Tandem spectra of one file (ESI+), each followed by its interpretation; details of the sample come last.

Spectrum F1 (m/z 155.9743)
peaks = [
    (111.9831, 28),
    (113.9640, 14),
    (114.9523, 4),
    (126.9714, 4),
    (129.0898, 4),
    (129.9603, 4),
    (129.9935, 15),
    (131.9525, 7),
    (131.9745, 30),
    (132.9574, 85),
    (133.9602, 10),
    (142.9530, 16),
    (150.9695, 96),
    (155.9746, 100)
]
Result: Likely inorganic or metal-containing ion. Eluted at 3.0 min.

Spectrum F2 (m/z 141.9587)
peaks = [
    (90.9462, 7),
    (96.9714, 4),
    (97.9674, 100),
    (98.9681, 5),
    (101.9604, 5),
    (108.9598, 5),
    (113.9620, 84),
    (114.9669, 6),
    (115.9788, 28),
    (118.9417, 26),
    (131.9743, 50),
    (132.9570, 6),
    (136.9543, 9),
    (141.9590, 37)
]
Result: Likely inorganic or metal-containing ion. Eluted at 3.0 min.

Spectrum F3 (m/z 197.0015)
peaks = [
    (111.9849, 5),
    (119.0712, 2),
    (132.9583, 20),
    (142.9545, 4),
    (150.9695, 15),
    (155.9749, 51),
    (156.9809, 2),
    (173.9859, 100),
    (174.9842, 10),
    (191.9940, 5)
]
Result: Likely inorganic or metal-containing ion. Eluted at 3.0 min.

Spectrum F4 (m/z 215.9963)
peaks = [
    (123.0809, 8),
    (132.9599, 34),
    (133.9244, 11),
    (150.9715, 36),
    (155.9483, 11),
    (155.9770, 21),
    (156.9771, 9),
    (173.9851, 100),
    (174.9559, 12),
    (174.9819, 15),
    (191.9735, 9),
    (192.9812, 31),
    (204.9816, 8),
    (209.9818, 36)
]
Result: Likely inorganic or metal-containing ion. Eluted at 3.2 min.

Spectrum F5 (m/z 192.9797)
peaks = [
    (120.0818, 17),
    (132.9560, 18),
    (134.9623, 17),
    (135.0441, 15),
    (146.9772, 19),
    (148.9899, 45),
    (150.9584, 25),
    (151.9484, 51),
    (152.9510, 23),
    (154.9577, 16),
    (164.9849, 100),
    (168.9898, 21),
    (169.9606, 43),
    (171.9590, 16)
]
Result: Losses from the precursor: CO to 164.9849, CO2 to 148.9899. Eluted at 3.2 min.

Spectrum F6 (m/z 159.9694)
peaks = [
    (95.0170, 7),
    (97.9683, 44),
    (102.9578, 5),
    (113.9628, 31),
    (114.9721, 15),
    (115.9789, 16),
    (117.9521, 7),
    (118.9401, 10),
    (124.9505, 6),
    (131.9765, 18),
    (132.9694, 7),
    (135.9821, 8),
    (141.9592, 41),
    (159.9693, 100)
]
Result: Likely inorganic or metal-containing ion. This scan alone may not settle the call. Eluted at 3.3 min.

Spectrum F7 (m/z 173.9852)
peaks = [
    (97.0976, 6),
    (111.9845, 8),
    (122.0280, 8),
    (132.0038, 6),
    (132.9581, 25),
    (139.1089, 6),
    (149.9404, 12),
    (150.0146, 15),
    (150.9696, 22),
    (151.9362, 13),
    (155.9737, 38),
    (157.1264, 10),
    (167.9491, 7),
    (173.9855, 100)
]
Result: Ion formula probably C5H4NO4S+. Eluted at 3.4 min.

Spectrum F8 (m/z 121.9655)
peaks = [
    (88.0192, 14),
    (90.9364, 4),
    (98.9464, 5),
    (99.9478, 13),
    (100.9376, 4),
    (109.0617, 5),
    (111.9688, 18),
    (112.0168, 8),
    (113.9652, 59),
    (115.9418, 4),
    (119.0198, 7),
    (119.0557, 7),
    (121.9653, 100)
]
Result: Likely inorganic or metal-containing ion. This scan alone may not settle the call. Eluted at 3.4 min.

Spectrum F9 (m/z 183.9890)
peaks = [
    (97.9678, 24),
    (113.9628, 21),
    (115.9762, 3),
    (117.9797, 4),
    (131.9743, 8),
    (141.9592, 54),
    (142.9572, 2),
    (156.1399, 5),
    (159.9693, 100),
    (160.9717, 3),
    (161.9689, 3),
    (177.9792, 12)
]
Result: Likely inorganic or metal-containing ion. Eluted at 3.6 min.

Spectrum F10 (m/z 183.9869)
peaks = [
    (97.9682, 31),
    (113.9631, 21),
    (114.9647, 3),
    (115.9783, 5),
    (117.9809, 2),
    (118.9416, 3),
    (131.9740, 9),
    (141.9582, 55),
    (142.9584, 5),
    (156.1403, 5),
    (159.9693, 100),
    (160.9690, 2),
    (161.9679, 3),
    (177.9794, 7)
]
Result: Likely inorganic or metal-containing ion. Eluted at 3.6 min.

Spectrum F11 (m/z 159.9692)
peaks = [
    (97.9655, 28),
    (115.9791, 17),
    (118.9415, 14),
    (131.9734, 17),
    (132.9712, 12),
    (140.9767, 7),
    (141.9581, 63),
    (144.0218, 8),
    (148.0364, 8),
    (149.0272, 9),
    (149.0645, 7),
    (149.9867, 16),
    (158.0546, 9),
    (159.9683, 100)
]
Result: Likely inorganic or metal-containing ion. This scan alone may not settle the call. Eluted at 3.8 min.

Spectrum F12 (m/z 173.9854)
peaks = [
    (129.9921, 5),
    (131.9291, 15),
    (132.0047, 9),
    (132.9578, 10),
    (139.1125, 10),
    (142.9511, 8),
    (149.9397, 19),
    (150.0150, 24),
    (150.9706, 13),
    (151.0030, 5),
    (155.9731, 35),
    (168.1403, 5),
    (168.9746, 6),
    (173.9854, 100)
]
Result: Ion formula probably C5H4NO4S+. Eluted at 3.9 min.

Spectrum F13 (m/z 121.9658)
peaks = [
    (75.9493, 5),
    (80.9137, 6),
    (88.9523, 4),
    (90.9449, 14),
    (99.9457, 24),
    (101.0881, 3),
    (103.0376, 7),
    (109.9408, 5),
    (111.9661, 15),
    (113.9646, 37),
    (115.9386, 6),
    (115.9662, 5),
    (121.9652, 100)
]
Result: Likely inorganic or metal-containing ion. Eluted at 4.0 min.

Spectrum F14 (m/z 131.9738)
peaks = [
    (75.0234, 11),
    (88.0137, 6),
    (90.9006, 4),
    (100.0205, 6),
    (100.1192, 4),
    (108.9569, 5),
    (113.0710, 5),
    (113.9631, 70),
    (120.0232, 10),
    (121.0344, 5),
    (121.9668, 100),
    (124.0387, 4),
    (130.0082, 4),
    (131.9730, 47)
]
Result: Likely inorganic or metal-containing ion. Eluted at 4.1 min.

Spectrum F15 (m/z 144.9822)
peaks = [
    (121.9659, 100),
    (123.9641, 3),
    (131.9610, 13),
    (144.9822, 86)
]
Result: Likely inorganic or metal-containing ion. Eluted at 4.1 min.

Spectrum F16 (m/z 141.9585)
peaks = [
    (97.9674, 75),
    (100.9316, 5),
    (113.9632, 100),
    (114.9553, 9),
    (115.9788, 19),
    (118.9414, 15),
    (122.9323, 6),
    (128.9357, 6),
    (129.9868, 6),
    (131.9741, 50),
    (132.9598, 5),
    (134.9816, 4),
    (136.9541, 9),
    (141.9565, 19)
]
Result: Likely inorganic or metal-containing ion. Eluted at 4.2 min.

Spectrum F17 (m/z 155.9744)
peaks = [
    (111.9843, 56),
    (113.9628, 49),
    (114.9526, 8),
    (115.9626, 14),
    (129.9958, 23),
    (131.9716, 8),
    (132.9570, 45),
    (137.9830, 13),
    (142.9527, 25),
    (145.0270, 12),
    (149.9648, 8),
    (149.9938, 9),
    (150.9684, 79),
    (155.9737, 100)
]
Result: Likely inorganic or metal-containing ion. Eluted at 4.2 min.

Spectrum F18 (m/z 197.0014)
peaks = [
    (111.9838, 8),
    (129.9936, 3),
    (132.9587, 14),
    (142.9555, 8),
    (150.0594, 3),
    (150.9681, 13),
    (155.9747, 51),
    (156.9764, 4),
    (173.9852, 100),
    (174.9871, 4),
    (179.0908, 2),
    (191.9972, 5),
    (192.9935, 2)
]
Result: Likely inorganic or metal-containing ion. Eluted at 4.2 min.

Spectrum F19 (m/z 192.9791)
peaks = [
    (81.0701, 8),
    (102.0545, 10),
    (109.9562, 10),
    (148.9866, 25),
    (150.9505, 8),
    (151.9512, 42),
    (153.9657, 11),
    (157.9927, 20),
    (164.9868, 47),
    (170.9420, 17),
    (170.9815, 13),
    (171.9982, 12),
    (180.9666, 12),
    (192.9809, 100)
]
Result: Unassigned. Eluted at 4.4 min.

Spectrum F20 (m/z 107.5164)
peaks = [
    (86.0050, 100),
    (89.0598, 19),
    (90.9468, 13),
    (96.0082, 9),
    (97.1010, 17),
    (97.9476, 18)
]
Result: Unassigned. Eluted at 4.5 min.

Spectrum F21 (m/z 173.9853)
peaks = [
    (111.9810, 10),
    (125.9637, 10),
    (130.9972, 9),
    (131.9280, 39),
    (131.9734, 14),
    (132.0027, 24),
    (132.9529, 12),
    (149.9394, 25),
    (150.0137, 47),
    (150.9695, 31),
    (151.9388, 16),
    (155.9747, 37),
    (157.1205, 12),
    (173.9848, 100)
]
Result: Losses from the precursor: H2O to 155.9747, C2H2O to 131.9734. Eluted at 4.5 min.

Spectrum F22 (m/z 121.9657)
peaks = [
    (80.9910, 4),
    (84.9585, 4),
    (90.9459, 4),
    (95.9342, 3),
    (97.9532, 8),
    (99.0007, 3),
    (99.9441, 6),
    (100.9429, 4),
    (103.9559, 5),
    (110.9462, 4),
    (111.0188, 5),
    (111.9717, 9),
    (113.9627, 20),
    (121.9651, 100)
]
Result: Likely inorganic or metal-containing ion. This scan alone may not settle the call. Eluted at 4.6 min.

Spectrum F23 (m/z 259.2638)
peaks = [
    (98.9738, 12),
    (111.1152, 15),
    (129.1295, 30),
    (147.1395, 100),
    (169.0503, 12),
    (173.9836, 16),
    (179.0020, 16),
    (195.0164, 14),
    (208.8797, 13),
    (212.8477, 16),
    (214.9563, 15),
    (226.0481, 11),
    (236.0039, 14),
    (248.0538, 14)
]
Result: Unknown. Eluted at 4.6 min.

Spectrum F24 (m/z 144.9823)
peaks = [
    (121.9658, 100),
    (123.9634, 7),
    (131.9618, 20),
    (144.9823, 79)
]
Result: Likely inorganic or metal-containing ion. Eluted at 4.6 min.

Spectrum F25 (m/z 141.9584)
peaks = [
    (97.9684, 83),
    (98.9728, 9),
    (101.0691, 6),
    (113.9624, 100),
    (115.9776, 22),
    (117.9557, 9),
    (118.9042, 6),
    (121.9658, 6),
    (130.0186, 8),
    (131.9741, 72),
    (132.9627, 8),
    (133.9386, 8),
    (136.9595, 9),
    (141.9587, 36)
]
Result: Likely inorganic or metal-containing ion. Eluted at 4.7 min.

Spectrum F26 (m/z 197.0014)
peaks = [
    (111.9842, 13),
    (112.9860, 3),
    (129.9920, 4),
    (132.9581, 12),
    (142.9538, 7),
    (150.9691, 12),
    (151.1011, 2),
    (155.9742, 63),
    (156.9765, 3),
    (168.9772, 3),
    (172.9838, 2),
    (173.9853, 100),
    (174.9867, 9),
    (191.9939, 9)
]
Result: Likely inorganic or metal-containing ion. Eluted at 4.7 min.

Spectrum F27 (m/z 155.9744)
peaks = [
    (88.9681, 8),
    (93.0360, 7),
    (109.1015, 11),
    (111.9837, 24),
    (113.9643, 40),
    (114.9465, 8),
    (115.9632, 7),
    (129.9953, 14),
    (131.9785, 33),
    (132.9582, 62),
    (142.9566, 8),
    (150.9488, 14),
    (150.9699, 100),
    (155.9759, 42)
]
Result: Likely inorganic or metal-containing ion. Eluted at 4.7 min.

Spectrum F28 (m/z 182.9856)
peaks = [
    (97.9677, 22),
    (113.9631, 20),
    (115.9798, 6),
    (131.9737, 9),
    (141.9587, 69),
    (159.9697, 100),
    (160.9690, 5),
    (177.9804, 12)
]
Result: Likely inorganic or metal-containing ion. Eluted at 4.7 min.

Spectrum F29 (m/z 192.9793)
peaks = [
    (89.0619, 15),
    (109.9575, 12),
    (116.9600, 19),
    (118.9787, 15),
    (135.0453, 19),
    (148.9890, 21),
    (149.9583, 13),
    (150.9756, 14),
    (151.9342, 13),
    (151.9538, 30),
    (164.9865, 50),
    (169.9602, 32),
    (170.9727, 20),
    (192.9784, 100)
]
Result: Losses from the precursor: CO2 to 148.9890, C2H2O3 to 118.9787. Eluted at 4.8 min.

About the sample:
Mass spectrometer: maXis
Study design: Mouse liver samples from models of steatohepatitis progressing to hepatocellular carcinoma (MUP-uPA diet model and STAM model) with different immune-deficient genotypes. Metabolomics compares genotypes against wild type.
Run type: blank
Data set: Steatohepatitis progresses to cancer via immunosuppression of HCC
Keywords: HCC, NAFLD, NASH
Repository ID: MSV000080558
